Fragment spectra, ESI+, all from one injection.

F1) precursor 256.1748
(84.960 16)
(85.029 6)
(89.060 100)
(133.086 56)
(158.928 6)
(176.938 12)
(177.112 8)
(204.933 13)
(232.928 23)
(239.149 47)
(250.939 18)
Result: [M+NH4]+ of C10H22O6; probably pentaethylene glycol, OCCOCCOCCOCCOCCO or a near isomer. Class: Organooxygen compounds. tR 2.2 min.
Peak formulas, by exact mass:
m/z 239.149 C10H23O6+ (NH3 lost)
m/z 177.112 C8H17O4+ (C2H9NO2 lost)
m/z 133.086 C6H13O3+ (C4H13NO3 lost)
m/z 89.060 C4H9O2+ (C6H17NO4 lost)
m/z 85.029 C4H5O2+ (C6H21NO4 lost)
Possible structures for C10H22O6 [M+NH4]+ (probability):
pentaethylene glycol, OCCOCCOCCOCCOCCO (41%)
not listed (59%)

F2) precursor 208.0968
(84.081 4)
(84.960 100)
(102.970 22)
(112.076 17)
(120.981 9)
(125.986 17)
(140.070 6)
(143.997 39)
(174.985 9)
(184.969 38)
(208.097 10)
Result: The ion is C11H14NO3+. This scan alone may not settle the call. Much of the strong signal is not assigned to this ion. tR 2.3 min.

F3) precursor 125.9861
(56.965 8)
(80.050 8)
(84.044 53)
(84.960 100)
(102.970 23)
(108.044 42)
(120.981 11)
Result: Probably not a sample metabolite as such: calcium adduct ion, CaC3H4NO2+. tR 2.3 min.

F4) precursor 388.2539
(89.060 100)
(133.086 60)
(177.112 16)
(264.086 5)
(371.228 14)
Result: Likely Octaethylene glycol, OCCOCCOCCOCCOCCOCCOCCOCCO (C16H34O9, [M+NH4]+). Class: Organooxygen compounds. tR 2.3 min.
Peak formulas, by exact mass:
m/z 371.228 C16H35O9+ (NH3 lost)
m/z 177.112 C8H17O4+ (*CCOCCOCCOCCO)
m/z 133.086 C6H13O3+ (*CCOCCOCCO)
m/z 89.060 C4H9O2+ (*CCOCCO)
Possible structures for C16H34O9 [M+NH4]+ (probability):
Octaethylene glycol, OCCOCCOCCOCCOCCOCCOCCOCCO (89%)
not listed (11%)

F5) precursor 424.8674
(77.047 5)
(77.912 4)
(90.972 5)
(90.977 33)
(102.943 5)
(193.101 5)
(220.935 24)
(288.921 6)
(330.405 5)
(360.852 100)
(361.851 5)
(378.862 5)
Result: Likely inorganic or metal-containing ion. tR 2.3 min.

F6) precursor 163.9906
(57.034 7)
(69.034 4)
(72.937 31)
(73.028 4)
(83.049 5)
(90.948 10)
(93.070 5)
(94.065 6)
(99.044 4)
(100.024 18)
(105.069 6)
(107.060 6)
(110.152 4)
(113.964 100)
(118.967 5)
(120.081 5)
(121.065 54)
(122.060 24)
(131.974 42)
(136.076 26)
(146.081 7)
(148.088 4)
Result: Probably not a sample metabolite as such: iron adduct ion, FeC5H6N3+. tR 2.4 min.

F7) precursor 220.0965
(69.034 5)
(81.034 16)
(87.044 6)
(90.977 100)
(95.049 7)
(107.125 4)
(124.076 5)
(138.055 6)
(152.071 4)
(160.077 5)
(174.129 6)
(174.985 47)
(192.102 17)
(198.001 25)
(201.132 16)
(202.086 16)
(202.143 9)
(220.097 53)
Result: The ion is C12H14NO3+. Another ion of the same compound would help confirm this. Much of the strong signal is not assigned to this ion. tR 2.4 min.

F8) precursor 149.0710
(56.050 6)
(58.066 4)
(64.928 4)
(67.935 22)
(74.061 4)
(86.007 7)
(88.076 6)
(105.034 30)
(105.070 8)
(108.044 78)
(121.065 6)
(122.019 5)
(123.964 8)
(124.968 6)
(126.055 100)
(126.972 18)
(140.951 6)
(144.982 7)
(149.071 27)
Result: Best ion formula, uncertain: C8H9N2O+. The call may need more than this one scan. tR 2.4 min.

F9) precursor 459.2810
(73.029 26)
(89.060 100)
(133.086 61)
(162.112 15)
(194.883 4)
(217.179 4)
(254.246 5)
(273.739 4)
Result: Likely decaethylene glycol, OCCOCCOCCOCCOCCOCCOCCOCCOCCOCCO (C20H42O11, [M+H]+). Class: Organooxygen compounds. tR 2.4 min.
Peak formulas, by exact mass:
m/z 217.179 C12H25O3+
m/z 133.086 C6H13O3+ (*CCOCCOCCO)
m/z 89.060 C4H9O2+ (*CCOCCO)
m/z 73.029 C3H5O2+
Possible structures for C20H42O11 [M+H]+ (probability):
decaethylene glycol, OCCOCCOCCOCCOCCOCCOCCOCCOCCOCCO (89%)
not listed (11%)

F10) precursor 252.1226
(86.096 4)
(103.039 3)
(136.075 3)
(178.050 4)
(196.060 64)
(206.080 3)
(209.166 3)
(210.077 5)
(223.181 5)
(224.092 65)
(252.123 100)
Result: Likely CCOC(=O)c1cc(C(=O)OCC)c(C)nc1C (C13H17NO4, [M+H]+). Class: Pyridines and derivatives. tR 2.4 min.
Peak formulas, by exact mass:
m/z 252.123 C13H18NO4+ precursor
m/z 224.092 C11H14NO4+ (C2H4 lost)
m/z 210.077 C10H12NO4+ (C3H6 lost)
m/z 206.080 C11H12NO3+ (C2H6O lost)
m/z 196.060 C9H10NO4+ (C4H8 lost)
m/z 178.050 C9H8NO3+ (C4H10O lost)
m/z 136.075 C8H10NO+ (C5H8O3 lost)
m/z 103.039 C4H7O3+ (C9H11NO lost)
m/z 86.096 C5H12N+ (C8H6O4 lost)
Possible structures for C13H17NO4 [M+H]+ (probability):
CCOC(=O)c1cc(C(=O)OCC)c(C)nc1C (72%)
diethyl 2-ethylpyridine-3,5-dicarboxylate, CCOC(=O)c1cnc(CC)c(C(=O)OCC)c1 (8%)
not listed (20%)

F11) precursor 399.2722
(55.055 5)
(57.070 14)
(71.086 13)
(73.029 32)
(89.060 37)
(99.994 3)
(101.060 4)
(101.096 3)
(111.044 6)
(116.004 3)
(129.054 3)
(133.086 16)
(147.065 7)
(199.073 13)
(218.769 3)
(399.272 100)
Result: Best ion formula, uncertain: C22H39O6+. This scan alone may not settle the call. tR 2.4 min.
Peak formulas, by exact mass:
m/z 399.272 C22H39O6+ precursor
m/z 147.065 C6H11O4+
m/z 129.054 C6H9O3+
m/z 111.044 C6H7O2+
m/z 101.096 C6H13O+
m/z 101.060 C5H9O2+
m/z 73.029 C3H5O2+
m/z 71.086 C5H11+
m/z 57.070 C4H9+
m/z 55.055 C4H7+

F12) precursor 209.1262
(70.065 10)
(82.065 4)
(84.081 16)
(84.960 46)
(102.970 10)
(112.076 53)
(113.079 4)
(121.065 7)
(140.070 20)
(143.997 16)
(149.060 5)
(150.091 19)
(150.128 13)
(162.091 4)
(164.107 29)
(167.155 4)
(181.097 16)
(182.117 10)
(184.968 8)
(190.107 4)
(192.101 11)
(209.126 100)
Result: Best ion formula, uncertain: C9H18N2NaO2+. Another ion of the same compound would help confirm this. tR 2.4 min.

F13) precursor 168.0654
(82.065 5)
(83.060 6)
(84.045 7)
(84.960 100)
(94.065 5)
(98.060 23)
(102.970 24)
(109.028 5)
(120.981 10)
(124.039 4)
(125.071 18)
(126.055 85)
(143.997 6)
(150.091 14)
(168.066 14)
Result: The ion is C8H10NO3+. Much of the strong signal is not assigned to this ion. tR 2.4 min.

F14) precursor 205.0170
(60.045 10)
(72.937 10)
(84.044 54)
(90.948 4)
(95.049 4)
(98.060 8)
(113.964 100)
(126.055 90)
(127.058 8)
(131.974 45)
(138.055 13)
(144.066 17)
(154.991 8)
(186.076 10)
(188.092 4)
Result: Likely inorganic or metal-containing ion. This scan alone may not settle the call. tR 2.4 min.

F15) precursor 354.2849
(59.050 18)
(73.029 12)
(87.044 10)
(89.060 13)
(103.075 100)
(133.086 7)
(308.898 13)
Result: Likely formula C17H36O6 ([M+NH4]+, ion C17H40NO6+). Class: Organooxygen compounds. tR 2.5 min.
Peak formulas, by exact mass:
m/z 133.086 C6H13O3+
m/z 103.075 C5H11O2+
m/z 89.060 C4H9O2+
m/z 87.044 C4H7O2+
m/z 73.029 C3H5O2+
m/z 59.050 C3H7O+
Possible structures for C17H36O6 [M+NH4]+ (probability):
CCCCCCOCCOCCOCCOCCOCCOC (15%)
not listed (85%)

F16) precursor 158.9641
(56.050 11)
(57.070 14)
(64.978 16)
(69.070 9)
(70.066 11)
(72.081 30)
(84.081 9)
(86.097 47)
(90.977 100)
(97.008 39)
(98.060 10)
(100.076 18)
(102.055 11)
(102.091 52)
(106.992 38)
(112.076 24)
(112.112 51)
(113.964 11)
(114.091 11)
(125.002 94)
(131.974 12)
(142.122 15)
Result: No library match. No confident formula. tR 2.5 min.

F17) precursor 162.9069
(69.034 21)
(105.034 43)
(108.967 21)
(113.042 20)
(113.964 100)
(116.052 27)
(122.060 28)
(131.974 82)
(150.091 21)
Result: Likely inorganic or metal-containing ion. This scan alone may not settle the call. tR 2.5 min.

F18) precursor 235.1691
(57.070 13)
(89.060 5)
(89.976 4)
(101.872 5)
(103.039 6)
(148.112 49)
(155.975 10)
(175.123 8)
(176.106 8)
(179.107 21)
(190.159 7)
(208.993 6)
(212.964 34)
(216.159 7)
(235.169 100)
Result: Best ion formula, uncertain: C15H23O2+. tR 2.5 min.

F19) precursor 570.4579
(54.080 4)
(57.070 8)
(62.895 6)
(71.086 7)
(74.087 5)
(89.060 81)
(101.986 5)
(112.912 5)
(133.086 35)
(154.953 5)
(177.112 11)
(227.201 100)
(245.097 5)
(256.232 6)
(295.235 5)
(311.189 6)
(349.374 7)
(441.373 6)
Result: Likely formula C29H60O9 ([M+NH4]+, ion C29H64NO9+). This scan alone may not settle the call. tR 2.7 min.
Peak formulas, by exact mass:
m/z 227.201 C14H27O2+
m/z 177.112 C8H17O4+
m/z 133.086 C6H13O3+
m/z 89.060 C4H9O2+
m/z 71.086 C5H11+
m/z 57.070 C4H9+
Possible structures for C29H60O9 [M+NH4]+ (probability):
CCCCCCCCCCCCCOCCOCCOCCOCCOCCOCCOCCOCCO (21%)
CC(C)CCCCCCCCCCOCCOCCOCCOCCOCCOCCOCCOCCO (5%)
CCCCCCCCCCOCCOCCOCCOCCOCCOCCOCCOCCOC(C)C (4%)
not listed (70%)

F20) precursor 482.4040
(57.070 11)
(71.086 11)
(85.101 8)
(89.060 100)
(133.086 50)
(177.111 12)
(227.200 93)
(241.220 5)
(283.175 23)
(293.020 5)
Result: Likely formula C25H52O7 ([M+NH4]+, ion C25H56NO7+). This scan alone may not settle the call. tR 2.7 min.
Peak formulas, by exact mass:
m/z 283.175 C12H27O7+ (C13H29N lost)
m/z 227.200 C14H27O2+
m/z 85.101 C6H13+
m/z 71.086 C5H11+
m/z 57.070 C4H9+
Possible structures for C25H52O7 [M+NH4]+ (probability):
CCCCCCCCCCCCCOCCOCCOCCOCCOCCOCCO (25%)
CC(C)CCCCCCCCCCOCCOCCOCCOCCOCCOCCO (8%)
not listed (67%)

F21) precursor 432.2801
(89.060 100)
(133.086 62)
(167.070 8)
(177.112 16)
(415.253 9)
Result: Likely Nonaethylene glycol, OCCOCCOCCOCCOCCOCCOCCOCCOCCO (C18H38O10, [M+NH4]+). Class: Organooxygen compounds. tR 2.7 min.
Peak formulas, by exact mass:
m/z 415.253 C18H39O10+ (NH3 lost)
m/z 177.112 C8H17O4+ (*CCOCCOCCOCCO)
m/z 167.070 C9H11O3+
m/z 133.086 C6H13O3+ (*CCOCCOCCO)
m/z 89.060 C4H9O2+ (*CCOCCO)
Possible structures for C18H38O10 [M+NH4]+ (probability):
Nonaethylene glycol, OCCOCCOCCOCCOCCOCCOCCOCCOCCO (87%)
not listed (13%)

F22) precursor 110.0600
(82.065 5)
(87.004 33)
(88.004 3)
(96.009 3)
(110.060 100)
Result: The ion is C6H8NO+. This scan alone may not settle the call. tR 2.7 min.

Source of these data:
Acquired on: Q Exactive
Study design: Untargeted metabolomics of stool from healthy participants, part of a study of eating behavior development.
Run type: blank
Method: C18 RP-UHPLC, Q Exactive, positive mode
Title: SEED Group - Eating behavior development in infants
